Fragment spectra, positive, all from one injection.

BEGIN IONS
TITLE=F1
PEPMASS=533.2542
533.2552 100 precursor
517.2507 7
516.2453 32
515.2429 73 C33H31N4O2+ (loss of H2O)
515.1134 9
505.2561 9 C32H33N4O2+ (loss of CO)
505.2246 8
502.2327 10 C32H30N4O2+•
501.2213 12
500.2176 14 C32H28N4O2+•
489.2320 7
487.2529 8
486.1993 9
474.2335 9
END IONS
Tentative composition C33H33N4O3+. (p = 0.68). It comes off at 492 s.

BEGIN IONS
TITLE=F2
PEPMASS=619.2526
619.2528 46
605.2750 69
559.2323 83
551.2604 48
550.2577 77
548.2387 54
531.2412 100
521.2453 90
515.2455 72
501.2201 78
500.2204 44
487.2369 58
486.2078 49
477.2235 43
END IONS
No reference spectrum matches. No confident formula. Neutral losses: C2H4O2 to 559.2323. It comes off at 492 s.

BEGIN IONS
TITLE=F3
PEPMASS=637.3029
637.3001 100 precursor
635.2517 15
605.2701 19
559.2316 12 C34H31N4O4+ (loss of C3H10O2)
551.2547 13
550.2582 24 C35H36NO5+ (loss of C2H5N3O)
549.2505 38 C33H33N4O4+ (loss of C4H8O2)
531.2386 29 C33H31N4O3+ (loss of C4H10O3)
521.2509 10
516.2438 11
515.2430 9
503.2450 15 C32H31N4O2+ (loss of C5H10O4)
500.2121 18
485.2306 15
END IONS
Tentative composition C37H41N4O6+. (p = 0.64). It comes off at 504 s.
Chance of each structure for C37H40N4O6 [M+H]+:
  C=Cc1c2[nH]c(c1C)C=C1NC(=C3c4[nH]c(c(C)c4C(=O)C3C(=O)OC)C=c3[nH]c(c(C=O)c3CC)=C2)C(CCC(=O)OCC)C1C 38%
  C=Cc1c2[nH]c(c1C)C=C1NC(C3=C(C(=O)OC)C(=O)c4c3[nH]c(c4C)C=c3[nH]c(c(C=O)c3CC)=C2)C(CCC(=O)OCC)C1C 3%
  not listed 59%

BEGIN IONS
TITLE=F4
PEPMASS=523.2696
523.2692 100 precursor
495.2762 23 C31H35N4O2+ (loss of CO)
494.2190 9
477.2620 13 C31H33N4O+ (loss of CH2O2)
463.2562 9
450.2390 45
449.2553 11
436.2618 8 C31H34NO+ (loss of CHN3O2)
436.2249 11 C30H30NO2+ (loss of C2H5N3O)
435.2180 31
426.3032 8
421.2369 21 C28H29N4+ (loss of C4H6O3)
307.1649 8
197.1117 8
END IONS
Ion C32H35N4O3+, likely [M+H]+ of C32H34N4O3; structure open. (p = 0.72). It comes off at 491 s.
Chance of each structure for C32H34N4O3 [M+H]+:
  C=Cc1c2[nH]c(c1C)C=C1NC(=C3c4[nH]c(c(C)c4C(=O)C3C(=O)O)C=c3[nH]c(c(C)c3CC)=C2)C(C)C1C 20%
  C=Cc1c2[nH]c(c1C)C=C1NC(=C3c4[nH]c(c(C)c4CC3C(=O)OC)C=c3[nH]c(c(C=O)c3CC)=C2)CC1C 17%
  CCn1nnc2c(C)c(C(CC(=O)O)c3ccc4c(c3)C3CCC(C4)N3C(=O)c3cc(C)ccc3C)ccc21 9%
  C=Cc1c2[nH]c(c1C)C=C1NC(=C3c4[nH]c(c(C)c4C(=O)C3C(=O)O)C=c3[nH]c(c(C)c3C)=C2)C(CC)C1C 4%
  not listed 50%

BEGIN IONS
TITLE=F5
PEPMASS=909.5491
909.5491 90 precursor
905.5662 27
632.2496 39
631.2521 100
614.2383 27 C36H35N2NaO6+•
613.2390 46 C35H34N4NaO5+
588.2613 18
587.2617 24
582.2152 17
581.2123 58 C34H30N4NaO4+
555.2372 47
540.2653 21 C36H34N3O2+
538.2334 21
537.2237 72
END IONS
Tentative composition C55H74N4NaO6+. (p = 0.58). It comes off at 710 s.

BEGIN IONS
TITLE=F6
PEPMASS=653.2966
653.2964 100 precursor
580.2660 15 C36H38NO6+ (loss of CH3N3O)
579.2574 12 C34H35N4O5+ (loss of C3H6O2)
553.2735 14
552.2734 42 C35H38NO5+ (loss of C2H3N3O2)
535.2722 34 C35H37NO4+•
508.2806 17
507.2747 15
504.2485 13 C29H34N3O5+ (loss of C8H7NO2)
503.2465 22 C25H35N4O7+ (loss of C12H6)
492.2162 12 C32H30NO4+ (loss of C5H11N3O3)
465.2273 27
451.2142 19 C30H29NO3+•
421.2401 13 C30H31NO+•
END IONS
Ion C37H41N4O7+, likely [M+H]+ of C37H40N4O7; structure open. (p = 0.79). It comes off at 534 s.

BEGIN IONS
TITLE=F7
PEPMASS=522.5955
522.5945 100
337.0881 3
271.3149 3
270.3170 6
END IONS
The ion is C36H76N+. It comes off at 605 s.

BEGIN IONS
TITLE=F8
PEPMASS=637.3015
637.3029 100 precursor
606.2774 11
560.2371 17 C34H32N4O4+•
559.2325 28 C34H31N4O4+ (loss of C3H10O2)
550.2542 28
549.2495 65 C33H33N4O4+ (loss of C4H8O2)
532.2393 27
531.2364 39 C33H31N4O3+ (loss of C4H10O3)
521.2527 18 C32H33N4O3+ (loss of C5H8O3)
515.2470 14
504.2021 12 C32H28N2O4+•
485.2289 23
476.2337 12
363.2456 13
END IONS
Ion C37H41N4O6+, likely [M+H]+ of C37H40N4O6; structure open. Class: Tetrapyrroles and derivatives. (p = 0.72). It comes off at 506 s.
Chance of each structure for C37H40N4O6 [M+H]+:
  C=Cc1c2[nH]c(c1C)C=C1NC(=C3c4[nH]c(c(C)c4C(=O)C3C(=O)OC)C=c3[nH]c(c(C=O)c3CC)=C2)C(CCC(=O)OCC)C1C 38%
  C=Cc1c(C)c2cc3[nH]c(cc4nc(c(CC(=O)OC)c5nc(cc1[nH]2)C(C)=C5C(=O)OC)C(CCC(=O)OC)C4C)c(C)c3C=C 7%
  C=Cc1c2[nH]c(c1C)C=C1NC(C3=C(C(=O)OC)C(=O)c4c3[nH]c(c4C)C=c3[nH]c(c(C=O)c3CC)=C2)C(CCC(=O)OCC)C1C 6%
  C=Cc1c2[nH]c(c1C)C=C1NC(=C3C(C(=O)OC)=C(O)c4c3[nH]c(c4C)C=c3[nH]c(c(C=O)c3CC)=C2)C(CCC(=O)OCC)C1C 5%
  not listed 44%

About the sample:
Sample origin: Alcyonacea (coral)
MS platform: maXis 4G
Preparation in this study: Extracts analysed on a maXis 4G Q-TOF mass spectrometer.
Study design: Extracts of coral samples and some cyanobacterial collections were profiled by LC-MS/MS for a GNPS molecular networking survey.
Sample metadata: material: coral extract; method: maXis 4G, LC-MS/MS
Data set: SIO coral
Accession: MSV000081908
